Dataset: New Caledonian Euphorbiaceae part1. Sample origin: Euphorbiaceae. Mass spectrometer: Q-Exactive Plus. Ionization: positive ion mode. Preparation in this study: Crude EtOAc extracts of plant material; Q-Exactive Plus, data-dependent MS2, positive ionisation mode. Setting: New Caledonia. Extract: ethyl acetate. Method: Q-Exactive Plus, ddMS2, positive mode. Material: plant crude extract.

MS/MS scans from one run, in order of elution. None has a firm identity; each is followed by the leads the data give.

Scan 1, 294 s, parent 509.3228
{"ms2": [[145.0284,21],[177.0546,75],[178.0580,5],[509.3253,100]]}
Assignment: Unassigned.

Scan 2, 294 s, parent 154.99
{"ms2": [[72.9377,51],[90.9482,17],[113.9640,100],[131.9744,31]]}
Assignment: Likely inorganic or metal-containing ion. (p = 0.80)

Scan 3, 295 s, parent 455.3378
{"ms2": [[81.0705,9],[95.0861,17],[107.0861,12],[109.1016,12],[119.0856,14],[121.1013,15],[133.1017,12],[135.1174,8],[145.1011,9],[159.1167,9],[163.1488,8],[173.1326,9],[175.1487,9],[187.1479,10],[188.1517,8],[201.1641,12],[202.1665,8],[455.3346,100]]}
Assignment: Low-mass fragments fit 173.1326 C13H17+, 163.1488 C12H19+, 119.0856 C9H11+, 109.1016 C8H13+, 107.0861 C8H11+, 95.0861 C7H11+, 81.0705 C6H9+.

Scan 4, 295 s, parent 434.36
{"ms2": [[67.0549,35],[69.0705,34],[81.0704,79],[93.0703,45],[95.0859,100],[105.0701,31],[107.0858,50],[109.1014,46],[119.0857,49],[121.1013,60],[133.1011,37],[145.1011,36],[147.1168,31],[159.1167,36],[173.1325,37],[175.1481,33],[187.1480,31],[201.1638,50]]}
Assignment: Low-mass fragments fit 173.1325 C13H17+, 119.0857 C9H11+, 109.1014 C8H13+, 107.0858 C8H11+, 105.0701 C8H9+, 95.0859 C7H11+, 93.0703 C7H9+, 81.0704 C6H9+, 69.0705 C5H9+, 67.0549 C5H7+.

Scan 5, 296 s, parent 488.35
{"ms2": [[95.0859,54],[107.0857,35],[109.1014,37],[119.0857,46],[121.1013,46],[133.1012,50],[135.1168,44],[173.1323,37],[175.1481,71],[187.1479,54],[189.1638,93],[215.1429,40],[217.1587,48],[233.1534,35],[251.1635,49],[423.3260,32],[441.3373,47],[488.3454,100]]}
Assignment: Low-mass fragments fit 173.1323 C13H17+, 119.0857 C9H11+, 109.1014 C8H13+, 107.0857 C8H11+, 95.0859 C7H11+.

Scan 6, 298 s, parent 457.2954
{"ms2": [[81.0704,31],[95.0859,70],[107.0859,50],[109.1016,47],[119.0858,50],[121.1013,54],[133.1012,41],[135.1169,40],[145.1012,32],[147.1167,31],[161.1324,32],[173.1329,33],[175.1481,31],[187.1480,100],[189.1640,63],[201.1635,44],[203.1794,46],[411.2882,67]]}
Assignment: Low-mass fragments fit 173.1329 C13H17+, 119.0858 C9H11+, 109.1016 C8H13+, 107.0859 C8H11+, 95.0859 C7H11+, 81.0704 C6H9+.

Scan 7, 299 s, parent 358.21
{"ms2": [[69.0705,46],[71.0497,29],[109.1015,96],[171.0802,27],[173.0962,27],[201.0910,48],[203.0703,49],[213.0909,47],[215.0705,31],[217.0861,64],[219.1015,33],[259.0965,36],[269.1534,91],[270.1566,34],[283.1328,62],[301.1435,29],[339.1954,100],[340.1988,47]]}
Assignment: Tentative composition C22H29O4+. The selected precursor is its M+1 isotope peak. (p = 0.81)

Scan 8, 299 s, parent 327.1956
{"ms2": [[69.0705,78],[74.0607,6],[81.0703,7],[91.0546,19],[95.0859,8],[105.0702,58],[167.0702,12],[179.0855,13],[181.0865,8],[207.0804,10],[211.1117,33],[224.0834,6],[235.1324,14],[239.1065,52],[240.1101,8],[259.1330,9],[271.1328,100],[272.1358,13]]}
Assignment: Low-mass fragments fit 105.0702 C8H9+, 95.0859 C7H11+, 91.0546 C7H7+, 81.0703 C6H9+, 74.0607 C3H8NO+, 69.0705 C5H9+. Commonly read as 91.0546 (benzyl or tropylium), though other structures fit.

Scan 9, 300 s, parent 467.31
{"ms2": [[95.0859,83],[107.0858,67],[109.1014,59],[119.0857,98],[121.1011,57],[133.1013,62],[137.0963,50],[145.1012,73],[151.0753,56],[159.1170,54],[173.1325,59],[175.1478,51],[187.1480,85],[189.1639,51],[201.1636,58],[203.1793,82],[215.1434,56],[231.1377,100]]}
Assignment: Low-mass fragments fit 173.1325 C13H17+, 119.0857 C9H11+, 109.1014 C8H13+, 107.0858 C8H11+, 95.0859 C7H11+.

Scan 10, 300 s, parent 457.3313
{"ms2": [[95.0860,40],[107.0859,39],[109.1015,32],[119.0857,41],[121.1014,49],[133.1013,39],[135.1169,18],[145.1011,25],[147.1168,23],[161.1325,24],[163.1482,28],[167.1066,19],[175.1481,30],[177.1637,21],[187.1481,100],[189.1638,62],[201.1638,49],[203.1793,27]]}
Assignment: Low-mass fragments fit 163.1482 C12H19+, 119.0857 C9H11+, 109.1015 C8H13+, 107.0859 C8H11+, 95.0860 C7H11+.

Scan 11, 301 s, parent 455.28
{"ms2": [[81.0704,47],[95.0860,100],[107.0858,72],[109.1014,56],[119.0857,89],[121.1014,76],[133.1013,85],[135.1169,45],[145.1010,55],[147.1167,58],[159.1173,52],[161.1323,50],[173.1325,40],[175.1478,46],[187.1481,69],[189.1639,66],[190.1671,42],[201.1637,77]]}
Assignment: Low-mass fragments fit 173.1325 C13H17+, 119.0857 C9H11+, 109.1014 C8H13+, 107.0858 C8H11+, 95.0860 C7H11+, 81.0704 C6H9+.

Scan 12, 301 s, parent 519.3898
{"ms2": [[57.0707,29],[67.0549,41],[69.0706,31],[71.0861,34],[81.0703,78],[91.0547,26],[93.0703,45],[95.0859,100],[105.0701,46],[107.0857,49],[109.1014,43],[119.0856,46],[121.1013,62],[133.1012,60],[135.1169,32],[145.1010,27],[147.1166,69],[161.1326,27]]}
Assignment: Low-mass fragments fit 119.0856 C9H11+, 109.1014 C8H13+, 107.0857 C8H11+, 105.0701 C8H9+, 95.0859 C7H11+, 93.0703 C7H9+, 91.0547 C7H7+, 81.0703 C6H9+, 71.0861 C5H11+, 69.0706 C5H9+, 67.0549 C5H7+, 57.0707 C4H9+. Commonly read as 91.0547 (benzyl or tropylium), though other structures fit.

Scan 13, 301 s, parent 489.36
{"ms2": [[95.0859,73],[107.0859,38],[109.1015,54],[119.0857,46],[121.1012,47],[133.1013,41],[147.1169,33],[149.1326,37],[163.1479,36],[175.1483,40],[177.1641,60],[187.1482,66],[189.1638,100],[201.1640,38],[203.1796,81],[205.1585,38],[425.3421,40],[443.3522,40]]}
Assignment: Low-mass fragments fit 163.1479 C12H19+, 149.1326 C11H17+, 119.0857 C9H11+, 109.1015 C8H13+, 107.0859 C8H11+, 95.0859 C7H11+.

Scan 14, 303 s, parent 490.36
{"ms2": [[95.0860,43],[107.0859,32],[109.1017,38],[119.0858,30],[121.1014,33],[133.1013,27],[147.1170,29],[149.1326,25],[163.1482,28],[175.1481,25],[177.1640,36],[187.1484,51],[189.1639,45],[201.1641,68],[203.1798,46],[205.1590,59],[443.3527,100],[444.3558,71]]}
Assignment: Tentative composition C30H49O5+. The selected precursor is its M+1 isotope peak. (p = 0.67)

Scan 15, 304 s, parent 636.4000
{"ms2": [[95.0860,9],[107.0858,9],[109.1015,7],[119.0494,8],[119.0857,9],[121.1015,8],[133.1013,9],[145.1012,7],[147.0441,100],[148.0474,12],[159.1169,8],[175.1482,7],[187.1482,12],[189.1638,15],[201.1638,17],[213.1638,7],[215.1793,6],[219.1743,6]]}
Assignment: C39H55O7+; most likely C39H54O7 as [M+H]+. No structure assigned. The selected precursor is its M+1 isotope peak. (p = 0.81)

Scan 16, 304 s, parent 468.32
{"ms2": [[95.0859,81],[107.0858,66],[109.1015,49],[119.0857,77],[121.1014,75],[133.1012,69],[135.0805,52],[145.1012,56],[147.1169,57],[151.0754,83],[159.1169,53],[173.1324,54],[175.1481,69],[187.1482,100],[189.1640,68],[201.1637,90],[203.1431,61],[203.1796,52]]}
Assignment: Tentative composition C30H43O4+. The selected precursor is its M+1 isotope peak. (p = 0.59)

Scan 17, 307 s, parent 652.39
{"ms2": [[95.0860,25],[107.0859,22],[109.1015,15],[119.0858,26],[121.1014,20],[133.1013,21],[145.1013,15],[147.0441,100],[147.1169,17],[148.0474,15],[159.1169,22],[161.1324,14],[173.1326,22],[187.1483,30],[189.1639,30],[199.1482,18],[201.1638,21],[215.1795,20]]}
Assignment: C39H55O8+; most likely C39H54O8 as [M+H]+. No structure assigned. The selected precursor is its M+1 isotope peak. (p = 0.77)

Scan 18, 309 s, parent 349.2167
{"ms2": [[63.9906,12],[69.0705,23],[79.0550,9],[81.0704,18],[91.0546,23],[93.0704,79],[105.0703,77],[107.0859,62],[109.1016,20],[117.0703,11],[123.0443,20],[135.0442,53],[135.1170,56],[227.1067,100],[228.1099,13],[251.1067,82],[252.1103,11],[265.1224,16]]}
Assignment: Low-mass fragments fit 117.0703 C9H9+, 109.1016 C8H13+, 107.0859 C8H11+, 105.0703 C8H9+, 93.0704 C7H9+, 91.0546 C7H7+, 81.0704 C6H9+, 79.0550 C6H7+, 69.0705 C5H9+. Commonly read as 91.0546 (benzyl or tropylium), though other structures fit.

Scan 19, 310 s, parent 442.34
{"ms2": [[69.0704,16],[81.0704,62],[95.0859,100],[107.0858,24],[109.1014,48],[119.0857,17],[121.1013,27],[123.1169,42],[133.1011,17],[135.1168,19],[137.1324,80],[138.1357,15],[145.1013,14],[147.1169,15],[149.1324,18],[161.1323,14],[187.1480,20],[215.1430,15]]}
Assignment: C29H45O3+; most likely C29H44O3 as [M+H]+. No structure assigned. The selected precursor is its M+1 isotope peak. (p = 0.76)

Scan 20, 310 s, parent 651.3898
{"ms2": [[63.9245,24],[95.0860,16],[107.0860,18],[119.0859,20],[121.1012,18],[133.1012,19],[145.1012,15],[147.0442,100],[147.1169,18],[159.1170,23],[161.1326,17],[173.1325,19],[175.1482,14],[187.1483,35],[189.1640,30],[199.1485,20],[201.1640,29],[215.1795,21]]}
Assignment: Low-mass fragments fit 173.1325 C13H17+, 119.0859 C9H11+, 107.0860 C8H11+, 95.0860 C7H11+.

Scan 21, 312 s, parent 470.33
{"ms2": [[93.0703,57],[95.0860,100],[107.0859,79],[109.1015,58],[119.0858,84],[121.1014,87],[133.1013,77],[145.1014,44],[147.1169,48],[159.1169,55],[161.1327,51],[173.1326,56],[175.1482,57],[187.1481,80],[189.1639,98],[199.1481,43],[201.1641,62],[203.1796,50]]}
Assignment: Low-mass fragments fit 173.1326 C13H17+, 119.0858 C9H11+, 109.1015 C8H13+, 107.0859 C8H11+, 95.0860 C7H11+, 93.0703 C7H9+.

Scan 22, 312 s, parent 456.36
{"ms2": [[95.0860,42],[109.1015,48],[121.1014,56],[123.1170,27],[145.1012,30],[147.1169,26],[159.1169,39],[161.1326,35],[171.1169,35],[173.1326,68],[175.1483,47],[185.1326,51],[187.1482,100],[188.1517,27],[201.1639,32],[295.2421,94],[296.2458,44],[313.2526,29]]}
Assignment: Low-mass fragments fit 173.1326 C13H17+, 171.1169 C13H15+, 109.1015 C8H13+, 95.0860 C7H11+.

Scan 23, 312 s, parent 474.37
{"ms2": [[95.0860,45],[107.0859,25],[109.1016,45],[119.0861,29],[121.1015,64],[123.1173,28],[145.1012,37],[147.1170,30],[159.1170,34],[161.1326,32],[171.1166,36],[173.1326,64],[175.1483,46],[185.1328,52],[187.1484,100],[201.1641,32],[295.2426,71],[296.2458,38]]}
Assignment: Low-mass fragments fit 173.1326 C13H17+, 171.1166 C13H15+, 119.0861 C9H11+, 109.1016 C8H13+, 107.0859 C8H11+, 95.0860 C7H11+.

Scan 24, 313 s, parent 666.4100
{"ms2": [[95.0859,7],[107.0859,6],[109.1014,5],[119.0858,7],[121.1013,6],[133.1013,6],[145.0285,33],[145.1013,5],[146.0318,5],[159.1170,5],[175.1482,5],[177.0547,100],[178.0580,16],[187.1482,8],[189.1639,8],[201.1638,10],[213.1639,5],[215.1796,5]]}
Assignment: Tentative composition C40H57O8+. Class: Prenol lipids. The selected precursor is its M+1 isotope peak. (p = 0.88)

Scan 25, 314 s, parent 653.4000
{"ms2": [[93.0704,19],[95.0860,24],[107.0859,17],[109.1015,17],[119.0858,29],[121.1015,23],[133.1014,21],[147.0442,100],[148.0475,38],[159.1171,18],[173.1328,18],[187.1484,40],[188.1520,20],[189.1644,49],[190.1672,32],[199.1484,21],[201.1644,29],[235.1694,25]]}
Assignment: Low-mass fragments fit 173.1328 C13H17+, 119.0858 C9H11+, 109.1015 C8H13+, 107.0859 C8H11+, 95.0860 C7H11+, 93.0704 C7H9+.
